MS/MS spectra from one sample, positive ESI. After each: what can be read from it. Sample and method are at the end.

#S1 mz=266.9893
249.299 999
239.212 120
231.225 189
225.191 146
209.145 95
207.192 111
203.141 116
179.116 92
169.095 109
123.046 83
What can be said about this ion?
Likely inorganic or metal-containing ion. A better scan would help confirm this. Retention 67.9 min.

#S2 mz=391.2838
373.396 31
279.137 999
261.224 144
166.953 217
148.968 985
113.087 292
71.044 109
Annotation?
Ion formula probably C24H39O4+. A better scan would help confirm this. Some main peaks are unassigned, so the spectrum may be mixed. Retention 68.0 min.

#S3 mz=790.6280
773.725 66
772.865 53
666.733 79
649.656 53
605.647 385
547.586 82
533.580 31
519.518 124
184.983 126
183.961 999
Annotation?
Ion formula probably C44H89NO8P+. A better scan would help confirm this. Some main peaks are unassigned, so the spectrum may be mixed. Retention 68.2 min.

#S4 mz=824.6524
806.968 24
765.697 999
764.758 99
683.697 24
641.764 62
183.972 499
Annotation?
Ion formula probably C48H91NO7P+. Some main peaks are unassigned, so the spectrum may be mixed. Retention 68.2 min.

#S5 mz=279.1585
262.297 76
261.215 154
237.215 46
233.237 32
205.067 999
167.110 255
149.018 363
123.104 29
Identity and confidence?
Composition C16H23O4+; not identified further. A better scan would help confirm this. Some main peaks are unassigned, so the spectrum may be mixed. Retention 68.3 min.

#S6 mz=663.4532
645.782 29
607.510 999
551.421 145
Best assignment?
Composition C42H64O4P+; not identified further. A better scan would help confirm this. Some main peaks are unassigned, so the spectrum may be mixed. Retention 68.3 min.

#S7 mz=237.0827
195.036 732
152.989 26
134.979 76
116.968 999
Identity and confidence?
Reads as calcium adduct ion (CaC8H21O3S+). Retention 68.4 min.

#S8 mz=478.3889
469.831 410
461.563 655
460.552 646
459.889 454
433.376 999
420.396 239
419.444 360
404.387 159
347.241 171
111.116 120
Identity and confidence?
Ion formula probably C29H52NO4+. Some main peaks are unassigned, so the spectrum may be mixed. Retention 68.4 min.

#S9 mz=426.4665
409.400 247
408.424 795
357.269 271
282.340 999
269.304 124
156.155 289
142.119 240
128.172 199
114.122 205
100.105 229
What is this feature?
Ion formula probably C28H60NO+. A better scan would help confirm this. Some main peaks are unassigned, so the spectrum may be mixed. Retention 68.6 min.

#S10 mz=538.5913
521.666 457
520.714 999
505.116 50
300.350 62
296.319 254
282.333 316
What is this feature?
Likely inorganic or metal-containing ion. Retention 68.7 min.

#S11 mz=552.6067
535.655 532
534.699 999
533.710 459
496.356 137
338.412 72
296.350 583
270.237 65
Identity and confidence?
Likely inorganic or metal-containing ion. A better scan would help confirm this. Retention 68.7 min.

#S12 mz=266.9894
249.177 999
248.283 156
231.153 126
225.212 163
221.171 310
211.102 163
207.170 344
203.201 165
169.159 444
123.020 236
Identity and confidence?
Likely inorganic or metal-containing ion. A better scan would help confirm this. Retention 69.0 min.

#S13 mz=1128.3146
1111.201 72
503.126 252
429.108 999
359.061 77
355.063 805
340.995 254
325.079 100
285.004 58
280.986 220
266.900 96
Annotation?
Likely siloxane background ion. A better scan would help confirm this. Retention 69.1 min.

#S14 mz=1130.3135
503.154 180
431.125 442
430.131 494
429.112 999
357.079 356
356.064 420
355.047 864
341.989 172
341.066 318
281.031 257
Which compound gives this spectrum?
Likely siloxane background ion. A better scan would help confirm this. Retention 69.1 min.

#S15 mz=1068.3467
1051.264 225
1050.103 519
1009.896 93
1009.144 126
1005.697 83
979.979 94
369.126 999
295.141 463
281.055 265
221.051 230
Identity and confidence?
Likely siloxane background ion. A better scan would help confirm this. Retention 69.2 min.

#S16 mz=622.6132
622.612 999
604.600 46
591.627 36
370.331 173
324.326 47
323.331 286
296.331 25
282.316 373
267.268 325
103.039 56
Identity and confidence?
Ion formula probably C40H80NO3+. A better scan would help confirm this. Retention 69.2 min.
Fragment ions: 103.039 = C4H7O3+ | 267.268 = C18H35O+ | 282.316 = C19H40N+ | 296.331 = C20H42N+ | 323.331 = C22H43O+ | 324.326 = C21H42NO+ | 370.331 = C22H44NO3+ | 604.600 = C40H78NO2+ (H2O lost) | 622.612 = C40H80NO3+ (precursor)

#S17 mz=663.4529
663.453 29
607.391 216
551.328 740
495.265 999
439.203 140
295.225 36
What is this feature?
Likely Tris(2,4-di-tert-butylphenyl)phosphate, CC(C)(C)c1ccc(OP(=O)(Oc2ccc(C(C)(C)C)cc2C(C)(C)C)Oc2ccc(C(C)(C)C)cc2C(C)(C)C)c(C(C)(C)C)c1 (C42H63O4P, [M+H]+). Class: Organic phosphoric acids and derivatives. Retention 69.3 min.
Fragment ions: 439.203 = C26H32O4P+ | 495.265 = C30H40O4P+ (C12H24 lost) | 551.328 = C34H48O4P+ (C8H16 lost) | 607.391 = C38H56O4P+ (C4H8 lost) | 663.453 = C42H64O4P+ (precursor)
Ranked candidates for C42H63O4P [M+H]+: Tris(2,4-di-tert-butylphenyl)phosphate, CC(C)(C)c1ccc(OP(=O)(Oc2ccc(C(C)(C)C)cc2C(C)(C)C)Oc2ccc(C(C)(C)C)cc2C(C)(C)C)c(C(C)(C)C)c1 (0.80) | tris(3,5-ditert-butylphenyl) phosphate, CC(C)(C)c1cc(OP(=O)(Oc2cc(C(C)(C)C)cc(C(C)(C)C)c2)Oc2cc(C(C)(C)C)cc(C(C)(C)C)c2)cc(C(C)(C)C)c1 (0.04) | none of these (0.16)

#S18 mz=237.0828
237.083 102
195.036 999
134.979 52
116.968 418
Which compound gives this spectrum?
Reads as calcium adduct ion (CaC8H21O3S+). Retention 69.4 min.

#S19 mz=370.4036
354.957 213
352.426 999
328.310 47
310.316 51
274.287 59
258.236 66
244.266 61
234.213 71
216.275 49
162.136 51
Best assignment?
Ion formula probably C24H52NO+. A better scan would help confirm this. Retention 69.4 min.

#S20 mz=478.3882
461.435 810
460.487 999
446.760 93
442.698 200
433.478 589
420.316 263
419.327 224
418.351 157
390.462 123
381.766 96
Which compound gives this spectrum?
Ion formula probably C29H52NO4+. A better scan would help confirm this. Some main peaks are unassigned, so the spectrum may be mixed. Retention 69.5 min.

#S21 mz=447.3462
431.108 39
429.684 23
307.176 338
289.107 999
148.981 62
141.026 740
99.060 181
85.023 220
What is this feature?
Ion formula probably C28H47O4+. A better scan would help confirm this. Some main peaks are unassigned, so the spectrum may be mixed. Retention 69.5 min.

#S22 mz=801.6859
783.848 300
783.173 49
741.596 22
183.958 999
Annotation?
Ion formula probably C46H94N2O6P+. A better scan would help confirm this. Some main peaks are unassigned, so the spectrum may be mixed. Retention 69.5 min.

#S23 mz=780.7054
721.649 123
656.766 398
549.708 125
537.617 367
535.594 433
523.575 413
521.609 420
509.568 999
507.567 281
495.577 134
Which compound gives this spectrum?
Composition C48H94NO6+; not identified further. A better scan would help confirm this. Retention 69.6 min.

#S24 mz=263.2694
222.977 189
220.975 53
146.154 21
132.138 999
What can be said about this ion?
Ion formula probably C14H35N2O2+. Retention 69.6 min.
Fragment ions: 132.138 = C7H18NO+ (C7H17NO lost)

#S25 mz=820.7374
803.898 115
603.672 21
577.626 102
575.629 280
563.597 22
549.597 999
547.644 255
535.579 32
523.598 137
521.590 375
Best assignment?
Ion formula probably C51H98NO6+. Retention 70.0 min.
Fragment ions: 549.597 = C38H77O+ | 577.626 = C40H81O+

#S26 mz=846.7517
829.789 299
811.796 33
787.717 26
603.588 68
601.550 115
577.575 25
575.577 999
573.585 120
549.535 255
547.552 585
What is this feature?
Ion formula probably C53H100NO6+. A better scan would help confirm this. Retention 70.1 min.

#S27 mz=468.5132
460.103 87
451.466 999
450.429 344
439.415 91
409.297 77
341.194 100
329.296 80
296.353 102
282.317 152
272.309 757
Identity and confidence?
Composition C31H66NO+; not identified further. A better scan would help confirm this. Some main peaks are unassigned, so the spectrum may be mixed. Retention 70.3 min.

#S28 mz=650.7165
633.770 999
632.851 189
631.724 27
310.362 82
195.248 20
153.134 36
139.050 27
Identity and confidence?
Likely inorganic or metal-containing ion. A better scan would help confirm this. Retention 70.4 min.

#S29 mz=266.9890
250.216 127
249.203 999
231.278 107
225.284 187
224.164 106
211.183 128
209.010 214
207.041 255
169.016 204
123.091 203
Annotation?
Likely inorganic or metal-containing ion. A better scan would help confirm this. Retention 70.5 min.

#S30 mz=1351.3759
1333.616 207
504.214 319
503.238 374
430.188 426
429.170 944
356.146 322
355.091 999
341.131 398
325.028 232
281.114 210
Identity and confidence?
Likely siloxane background ion. A better scan would help confirm this. Retention 70.7 min.

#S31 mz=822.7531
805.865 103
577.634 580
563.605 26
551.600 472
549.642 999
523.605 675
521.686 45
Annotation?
Composition C51H100NO6+; not identified further. A better scan would help confirm this. Retention 70.7 min.

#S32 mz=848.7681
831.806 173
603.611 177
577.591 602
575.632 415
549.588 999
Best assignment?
Composition C53H102NO6+; not identified further. A better scan would help confirm this. Retention 70.7 min.

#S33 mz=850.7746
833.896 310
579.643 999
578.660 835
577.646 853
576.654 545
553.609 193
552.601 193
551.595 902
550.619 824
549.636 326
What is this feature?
Ion formula probably C53H102NO6+. The selected precursor is its M+2 isotope peak. Retention 70.9 min.

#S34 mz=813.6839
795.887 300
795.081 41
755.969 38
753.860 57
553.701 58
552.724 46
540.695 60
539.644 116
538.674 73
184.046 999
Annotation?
Ion formula probably C47H94N2O6P+. A better scan would help confirm this. Some main peaks are unassigned, so the spectrum may be mixed. Retention 71.0 min.

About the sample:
Organism: Homo sapiens
Instrument: LTQ Orbitrap Velos
Run details: material: primary lung fibroblasts; method: lipidomics LC-MS/MS, positive mode, HSS T3, LTQ Orbitrap Velos; treatment: icMERS-CoV infection; time: 36 h
Dataset: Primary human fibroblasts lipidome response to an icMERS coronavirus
